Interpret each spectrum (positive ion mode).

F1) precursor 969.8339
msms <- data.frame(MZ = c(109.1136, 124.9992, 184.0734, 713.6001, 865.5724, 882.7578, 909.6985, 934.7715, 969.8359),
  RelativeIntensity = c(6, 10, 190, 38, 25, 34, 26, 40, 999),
  assignment = c(NA, NA, "C5H15NO4P+", NA, NA, NA, NA, NA, "C57H114N2O7P+ (precursor)"))
ID: A weak lead: SM 52:2;O3, C57H113N2O7P, [M+H]+. tR 9.4 min.

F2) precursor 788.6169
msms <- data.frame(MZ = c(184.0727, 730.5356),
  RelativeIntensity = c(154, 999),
  assignment = c("C5H15NO4P+", "C40H77NO8P+ (loss of C4H10)"))
ID: A weak lead: PC 36:1, C44H86NO8P, [M+H]+. tR 5.7 min.

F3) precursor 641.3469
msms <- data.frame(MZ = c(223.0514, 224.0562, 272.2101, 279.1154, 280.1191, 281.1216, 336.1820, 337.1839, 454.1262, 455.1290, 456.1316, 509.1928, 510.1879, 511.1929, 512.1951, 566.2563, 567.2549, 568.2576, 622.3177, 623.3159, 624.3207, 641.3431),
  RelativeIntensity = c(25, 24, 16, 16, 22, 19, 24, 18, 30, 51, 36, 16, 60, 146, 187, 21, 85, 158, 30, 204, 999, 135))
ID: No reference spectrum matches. Tentative formulas, best first: C28H53N2O14+ (score 0.26, explains 83%); C41H45N4O3+ (score 0.19, explains 83%). Losses from the precursor: NH3 to 624.3207. tR 4.8 min.

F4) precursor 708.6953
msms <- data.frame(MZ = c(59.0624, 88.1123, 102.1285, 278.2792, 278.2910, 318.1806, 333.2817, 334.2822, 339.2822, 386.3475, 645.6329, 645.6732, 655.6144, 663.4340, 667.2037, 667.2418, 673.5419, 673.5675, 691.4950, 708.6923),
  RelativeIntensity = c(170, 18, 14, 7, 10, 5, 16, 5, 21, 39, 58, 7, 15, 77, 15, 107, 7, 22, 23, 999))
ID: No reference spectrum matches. No confident formula. Small ions: 102.1285 C6H16N+, 88.1123 C5H14N+. tR 8.7 min.

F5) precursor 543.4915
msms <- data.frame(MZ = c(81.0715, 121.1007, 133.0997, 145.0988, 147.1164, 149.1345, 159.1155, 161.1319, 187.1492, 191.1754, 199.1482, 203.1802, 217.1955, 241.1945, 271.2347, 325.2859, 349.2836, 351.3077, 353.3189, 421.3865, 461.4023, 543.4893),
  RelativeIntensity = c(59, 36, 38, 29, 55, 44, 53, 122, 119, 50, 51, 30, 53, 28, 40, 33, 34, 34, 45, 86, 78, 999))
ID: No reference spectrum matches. No confident formula. Small ions: 147.1164 C11H15+, 121.1007 C9H13+. tR 9.8 min.

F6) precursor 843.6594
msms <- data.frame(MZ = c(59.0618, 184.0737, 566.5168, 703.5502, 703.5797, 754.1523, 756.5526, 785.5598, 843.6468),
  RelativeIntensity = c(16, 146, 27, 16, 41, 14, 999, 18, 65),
  assignment = c(NA, "C5H15NO4P+", NA, NA, NA, NA, "C42H79NO8P+ (loss of C5H13N)", NA, NA))
ID: C47H92N2O8P+; most likely C47H88NO8P as [M+NH4]+. No structure assigned. tR 5.8 min.

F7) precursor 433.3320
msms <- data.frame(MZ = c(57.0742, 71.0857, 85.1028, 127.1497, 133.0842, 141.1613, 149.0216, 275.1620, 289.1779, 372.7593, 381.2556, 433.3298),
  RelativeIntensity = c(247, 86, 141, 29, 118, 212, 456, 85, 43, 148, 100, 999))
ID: Ion formula probably C27H45O4+. A better scan would help confirm this. tR 5.3 min.

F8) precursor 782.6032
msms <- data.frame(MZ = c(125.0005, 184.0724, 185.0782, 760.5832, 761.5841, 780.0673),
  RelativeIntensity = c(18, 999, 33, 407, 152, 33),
  assignment = c(NA, "C5H15NO4P+", NA, NA, NA, NA))
ID: Ion formula probably C45H85NO7P+. tR 6.8 min.

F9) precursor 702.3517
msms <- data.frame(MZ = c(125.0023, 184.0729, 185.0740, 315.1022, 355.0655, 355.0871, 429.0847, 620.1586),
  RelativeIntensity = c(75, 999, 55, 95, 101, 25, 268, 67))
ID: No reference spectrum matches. Tentative formulas, best first: C41H47F3N3O4+ (score 0.84, explains 92%). Top candidate: [M+H]+ of C41H46F3N3O4. tR 5.9 min.

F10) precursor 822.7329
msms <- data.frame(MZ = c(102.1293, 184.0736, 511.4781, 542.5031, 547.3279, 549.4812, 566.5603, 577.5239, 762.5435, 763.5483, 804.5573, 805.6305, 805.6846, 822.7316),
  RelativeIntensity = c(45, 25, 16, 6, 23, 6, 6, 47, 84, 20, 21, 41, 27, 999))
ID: Ion formula probably C52H97NNaO4+. This ion alone may not settle the call. tR 9.5 min.

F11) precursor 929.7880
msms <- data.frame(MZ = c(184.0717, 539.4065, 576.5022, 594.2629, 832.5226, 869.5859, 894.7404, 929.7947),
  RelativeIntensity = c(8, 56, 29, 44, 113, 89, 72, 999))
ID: Ion formula probably C57H105N2O7+. This ion alone may not settle the call. tR 9.1 min.

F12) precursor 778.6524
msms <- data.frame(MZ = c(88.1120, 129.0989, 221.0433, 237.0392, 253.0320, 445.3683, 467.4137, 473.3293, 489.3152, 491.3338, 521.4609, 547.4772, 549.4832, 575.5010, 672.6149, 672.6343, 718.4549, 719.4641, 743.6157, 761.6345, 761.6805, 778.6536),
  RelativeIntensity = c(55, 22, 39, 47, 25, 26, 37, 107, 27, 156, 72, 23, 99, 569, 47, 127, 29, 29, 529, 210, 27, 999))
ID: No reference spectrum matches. No confident formula. Losses from the precursor: H2O + NH3 to 743.6157. Small ions: 88.1120 C5H14N+. tR 9.0 min.

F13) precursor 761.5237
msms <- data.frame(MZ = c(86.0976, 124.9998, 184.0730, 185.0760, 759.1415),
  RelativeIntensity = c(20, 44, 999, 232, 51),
  assignment = c(NA, "C2H6O4P+", "C5H15NO4P+", NA, NA))
ID: A weak lead: SM 38:8;O3, C43H73N2O7P, [M+H]+. A better scan would help confirm this. tR 6.8 min.

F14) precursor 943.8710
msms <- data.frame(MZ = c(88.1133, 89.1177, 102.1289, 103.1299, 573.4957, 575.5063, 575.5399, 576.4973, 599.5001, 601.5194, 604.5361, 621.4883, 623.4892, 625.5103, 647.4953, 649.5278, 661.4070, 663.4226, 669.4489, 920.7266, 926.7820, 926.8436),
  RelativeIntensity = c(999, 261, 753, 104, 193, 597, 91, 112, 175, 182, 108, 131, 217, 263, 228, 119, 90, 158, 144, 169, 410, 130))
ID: Ion formula probably C61H115O6+. A better scan would help confirm this. tR 10.1 min.

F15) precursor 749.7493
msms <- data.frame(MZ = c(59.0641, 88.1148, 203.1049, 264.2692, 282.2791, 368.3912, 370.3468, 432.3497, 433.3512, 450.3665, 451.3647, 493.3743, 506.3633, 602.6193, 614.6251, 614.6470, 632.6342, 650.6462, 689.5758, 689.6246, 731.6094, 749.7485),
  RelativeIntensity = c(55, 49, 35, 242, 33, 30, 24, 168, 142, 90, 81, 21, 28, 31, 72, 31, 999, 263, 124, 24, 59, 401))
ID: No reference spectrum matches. Tentative formulas, best first: C48H97N2O3+ (score 0.09, explains 44%). tR 9.0 min.

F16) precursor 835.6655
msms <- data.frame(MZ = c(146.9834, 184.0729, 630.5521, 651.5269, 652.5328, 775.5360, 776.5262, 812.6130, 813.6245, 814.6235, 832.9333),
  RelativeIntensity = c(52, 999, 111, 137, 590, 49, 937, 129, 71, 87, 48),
  assignment = c("C4H4O4P+", "C5H15NO4P+", NA, NA, "C38H73N2O4P+•", NA, NA, NA, NA, NA, NA))
ID: Probably SM 44:5;O2, C49H91N2O6P, as [M+H]+. tR 7.1 min.

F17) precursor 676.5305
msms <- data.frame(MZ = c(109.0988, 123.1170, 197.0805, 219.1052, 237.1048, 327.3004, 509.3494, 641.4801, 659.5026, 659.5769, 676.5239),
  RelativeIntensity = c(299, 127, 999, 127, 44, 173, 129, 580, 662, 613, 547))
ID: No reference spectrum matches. No confident formula. Losses from the precursor: NH3 to 659.5026. Small ions: 123.1170 C9H15+. tR 8.2 min.

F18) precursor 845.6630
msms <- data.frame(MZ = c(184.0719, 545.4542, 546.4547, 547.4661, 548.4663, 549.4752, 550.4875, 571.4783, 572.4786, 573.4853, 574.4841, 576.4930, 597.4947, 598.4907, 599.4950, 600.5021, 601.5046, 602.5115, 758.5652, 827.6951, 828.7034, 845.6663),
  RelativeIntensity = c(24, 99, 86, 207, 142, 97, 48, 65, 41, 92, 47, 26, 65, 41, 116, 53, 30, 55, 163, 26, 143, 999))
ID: Composition C53H90NaO6+; not identified further. This ion alone may not settle the call. tR 9.8 min.

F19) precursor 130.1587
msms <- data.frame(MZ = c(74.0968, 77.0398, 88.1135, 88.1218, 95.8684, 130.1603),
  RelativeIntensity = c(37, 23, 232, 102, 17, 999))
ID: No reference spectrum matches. No confident formula. Losses from the precursor: C4H8 to 74.0968. Small ions: 74.0968 C4H12N+. tR 9.5 min.

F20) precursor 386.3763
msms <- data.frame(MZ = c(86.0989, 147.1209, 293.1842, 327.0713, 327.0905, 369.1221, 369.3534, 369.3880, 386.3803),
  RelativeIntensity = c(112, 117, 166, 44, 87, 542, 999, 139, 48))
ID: Ion formula probably C27H48N+. tR 6.1 min.

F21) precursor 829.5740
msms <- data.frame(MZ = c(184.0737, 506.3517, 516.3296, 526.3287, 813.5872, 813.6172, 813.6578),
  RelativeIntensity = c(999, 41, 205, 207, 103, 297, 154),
  assignment = c("C5H15NO4P+", NA, "C23H51NO9P+", "C28H49NO6P+", NA, NA, NA))
ID: A weak lead: PC 36:5;O2, C44H78NO10P, [M+NH4]+. A better scan would help confirm this. tR 6.9 min.

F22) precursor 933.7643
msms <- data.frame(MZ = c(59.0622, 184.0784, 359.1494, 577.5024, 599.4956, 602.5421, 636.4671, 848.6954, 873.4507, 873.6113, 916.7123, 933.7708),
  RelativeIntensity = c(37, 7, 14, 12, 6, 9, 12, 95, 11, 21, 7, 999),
  assignment = c(NA, NA, "C20H23O6+", "C40H65O2+", NA, NA, "C40H62NO5+", "C58H90NO3+ (loss of CH11NO3)", NA, NA, NA, "C59H101N2O6+ (precursor)"))
ID: Ion formula probably C59H101N2O6+. This ion alone may not settle the call. tR 9.7 min.

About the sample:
Organism or sample type: Homo sapiens
Sample metadata: clinical group: control; material: plasma
Study: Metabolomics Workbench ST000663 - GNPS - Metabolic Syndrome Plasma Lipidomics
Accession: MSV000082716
